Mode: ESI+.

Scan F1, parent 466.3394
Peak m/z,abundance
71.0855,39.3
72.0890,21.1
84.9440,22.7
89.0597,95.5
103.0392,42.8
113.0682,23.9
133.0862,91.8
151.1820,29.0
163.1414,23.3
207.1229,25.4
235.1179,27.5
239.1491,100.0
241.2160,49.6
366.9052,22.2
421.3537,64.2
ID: Small ions: 103.0392 C4H7O3+, 89.0597 C4H9O2+, 71.0855 C5H11+. Often a marker: 89.0597 (polyethylene glycol unit); isomers are possible. Ranked ion formulas (unconfirmed): C23H48NO8+ (score 0.29, explains 62%). The spectrum may be mixed. Retention 14.6 min. CE 35.

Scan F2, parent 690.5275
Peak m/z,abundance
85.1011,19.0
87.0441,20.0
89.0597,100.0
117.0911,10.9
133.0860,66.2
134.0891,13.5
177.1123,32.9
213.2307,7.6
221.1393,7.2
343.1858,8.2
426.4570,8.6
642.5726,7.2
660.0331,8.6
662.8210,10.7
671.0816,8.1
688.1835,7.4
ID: Small ions: 117.0911 C6H13O2+, 89.0597 C4H9O2+, 87.0441 C4H7O2+, 85.1011 C6H13+. Often a marker: 89.0597 (polyethylene glycol unit); isomers are possible. The spectrum may be mixed. Retention 14.6 min. CE 35.

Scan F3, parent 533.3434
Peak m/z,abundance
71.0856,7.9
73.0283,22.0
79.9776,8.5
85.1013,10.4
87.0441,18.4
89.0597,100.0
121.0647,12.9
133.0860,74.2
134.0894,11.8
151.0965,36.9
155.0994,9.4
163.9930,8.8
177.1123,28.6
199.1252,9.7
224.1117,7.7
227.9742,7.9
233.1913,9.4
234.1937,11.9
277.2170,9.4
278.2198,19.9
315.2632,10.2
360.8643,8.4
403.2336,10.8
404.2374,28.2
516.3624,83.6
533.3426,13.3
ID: Small ions: 151.0965 C6H15O4+, 121.0647 C8H9O+, 89.0597 C4H9O2+, 87.0441 C4H7O2+, 85.1013 C6H13+, 73.0283 C3H5O2+, 71.0856 C5H11+. Often a marker: 89.0597 (polyethylene glycol unit); isomers are possible. Retention 14.6 min. CE 35.

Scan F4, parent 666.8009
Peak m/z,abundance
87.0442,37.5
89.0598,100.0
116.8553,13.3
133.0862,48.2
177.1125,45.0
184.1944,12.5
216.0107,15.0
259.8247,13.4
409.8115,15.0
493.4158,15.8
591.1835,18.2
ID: Small ions: 89.0598 C4H9O2+, 87.0442 C4H7O2+. Often a marker: 89.0598 (polyethylene glycol unit); isomers are possible. Retention 14.7 min. CE 35.

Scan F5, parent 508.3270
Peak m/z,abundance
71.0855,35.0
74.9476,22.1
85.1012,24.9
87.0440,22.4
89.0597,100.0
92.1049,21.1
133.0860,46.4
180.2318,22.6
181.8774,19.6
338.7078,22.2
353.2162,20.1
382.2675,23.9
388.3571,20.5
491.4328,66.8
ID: Small ions: 89.0597 C4H9O2+, 87.0440 C4H7O2+, 85.1012 C6H13+, 71.0855 C5H11+. Often a marker: 89.0597 (polyethylene glycol unit); isomers are possible. Retention 14.7 min. CE 35.

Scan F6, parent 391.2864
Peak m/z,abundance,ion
63.9744,5.9,
85.1012,8.3,C6H13+
89.0597,20.9,
109.0628,5.7,
133.0857,8.0,
149.0234,100.0,C8H5O3+
183.9500,6.4,
190.9568,6.5,
195.1228,10.9,
298.1963,6.0,
ID: C24H39O4+; most likely C24H38O4 as [M+H]+. No structure assigned. (p = 0.71) The spectrum may be mixed. Retention 14.7 min. CE 35.

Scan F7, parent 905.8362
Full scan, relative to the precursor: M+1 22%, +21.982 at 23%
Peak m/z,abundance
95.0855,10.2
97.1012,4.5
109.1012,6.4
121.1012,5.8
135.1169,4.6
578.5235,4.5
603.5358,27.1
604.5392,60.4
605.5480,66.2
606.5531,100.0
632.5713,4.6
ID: The ion is C57H110NO6+. The selected precursor is its M+1 isotope peak. Retention 14.7 min. CE 35.

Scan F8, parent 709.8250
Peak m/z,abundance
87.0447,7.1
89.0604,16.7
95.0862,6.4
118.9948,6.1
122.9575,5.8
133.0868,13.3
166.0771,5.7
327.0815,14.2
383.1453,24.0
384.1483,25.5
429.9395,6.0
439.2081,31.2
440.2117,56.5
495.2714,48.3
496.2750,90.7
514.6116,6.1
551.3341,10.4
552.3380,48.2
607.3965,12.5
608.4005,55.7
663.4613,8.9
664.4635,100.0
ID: Small ions: 95.0862 C7H11+, 89.0604 C4H9O2+, 87.0447 C4H7O2+. Often a marker: 89.0604 (polyethylene glycol unit); isomers are possible. Retention 14.8 min. CE 35.

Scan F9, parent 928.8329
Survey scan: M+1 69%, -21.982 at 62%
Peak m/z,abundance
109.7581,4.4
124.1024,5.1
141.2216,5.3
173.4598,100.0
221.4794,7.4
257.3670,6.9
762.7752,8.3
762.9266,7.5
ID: Tentative composition C59H110NO6+. Some main peaks are unassigned, so the spectrum may be mixed. Retention 14.8 min. CE 35.

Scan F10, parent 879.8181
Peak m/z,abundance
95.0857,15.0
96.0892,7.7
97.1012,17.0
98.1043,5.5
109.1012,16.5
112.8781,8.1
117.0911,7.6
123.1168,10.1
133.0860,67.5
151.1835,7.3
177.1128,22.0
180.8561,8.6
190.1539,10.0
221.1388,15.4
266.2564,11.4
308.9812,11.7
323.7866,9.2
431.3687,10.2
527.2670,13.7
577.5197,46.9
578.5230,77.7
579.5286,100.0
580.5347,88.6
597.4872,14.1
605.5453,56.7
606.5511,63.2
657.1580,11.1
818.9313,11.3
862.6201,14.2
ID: The ion is C55H108NO6+. The selected precursor is its M+1 isotope peak. The spectrum may be mixed. Retention 14.8 min. CE 35.

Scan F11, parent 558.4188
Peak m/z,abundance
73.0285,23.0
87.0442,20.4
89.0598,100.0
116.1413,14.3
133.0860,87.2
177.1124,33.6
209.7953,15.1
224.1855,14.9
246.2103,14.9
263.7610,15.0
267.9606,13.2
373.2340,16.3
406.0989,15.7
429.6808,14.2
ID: Small ions: 89.0598 C4H9O2+, 87.0442 C4H7O2+, 73.0285 C3H5O2+. Often a marker: 89.0598 (polyethylene glycol unit); isomers are possible. The spectrum may be mixed. Retention 14.8 min. CE 35.

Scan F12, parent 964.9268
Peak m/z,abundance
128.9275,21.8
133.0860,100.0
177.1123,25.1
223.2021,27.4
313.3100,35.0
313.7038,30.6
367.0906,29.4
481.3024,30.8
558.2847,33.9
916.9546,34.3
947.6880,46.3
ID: Tentative composition C61H122NO6+. The spectrum may be mixed. Retention 14.8 min. CE 35.

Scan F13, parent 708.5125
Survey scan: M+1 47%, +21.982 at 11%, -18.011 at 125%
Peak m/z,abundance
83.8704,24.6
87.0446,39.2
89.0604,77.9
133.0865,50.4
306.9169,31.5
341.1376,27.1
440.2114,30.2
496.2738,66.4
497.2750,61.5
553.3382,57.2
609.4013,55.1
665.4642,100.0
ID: Small ions: 89.0604 C4H9O2+, 87.0446 C4H7O2+. Often a marker: 89.0604 (polyethylene glycol unit); isomers are possible. Retention 14.8 min. CE 35.

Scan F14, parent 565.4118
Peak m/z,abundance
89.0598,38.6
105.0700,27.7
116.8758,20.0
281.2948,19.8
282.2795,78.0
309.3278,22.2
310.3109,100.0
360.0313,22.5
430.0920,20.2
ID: Small ions: 105.0700 C8H9+, 89.0598 C4H9O2+. Often a marker: 89.0598 (polyethylene glycol unit); isomers are possible. Ranked ion formulas (unconfirmed): C34H53N4O3+ (score 0.11, explains 65%). Retention 14.8 min. CE 35.

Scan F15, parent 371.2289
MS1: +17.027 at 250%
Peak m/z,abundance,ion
63.9241,19.4,
64.9343,18.4,
67.0139,19.0,
67.9913,19.1,
71.0855,26.6,C5H11+
75.9014,19.5,
79.0994,22.2,
89.0596,27.0,
90.0811,20.0,
95.8795,26.0,
101.0598,85.6,C5H9O2+
107.0560,21.5,
121.0651,28.3,C8H9O+
129.0547,100.0,C6H9O3+
147.0652,64.5,C6H11O4+
185.8579,25.4,
189.8685,19.1,
268.2643,89.7,
361.2302,21.7,
ID: Tentative composition C17H31N4O5+. The call may need more than this one scan. (p = 0.53). Retention 14.9 min. CE 35.

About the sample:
Sample origin: Homo sapiens
Instrument: Obitrap ID-X Tribrid
Time: 2-10 days (fresh, pre-placement)
Decomposition stage: Fresh
Clinical group: deceased body donor
Material: tibial bone
Method: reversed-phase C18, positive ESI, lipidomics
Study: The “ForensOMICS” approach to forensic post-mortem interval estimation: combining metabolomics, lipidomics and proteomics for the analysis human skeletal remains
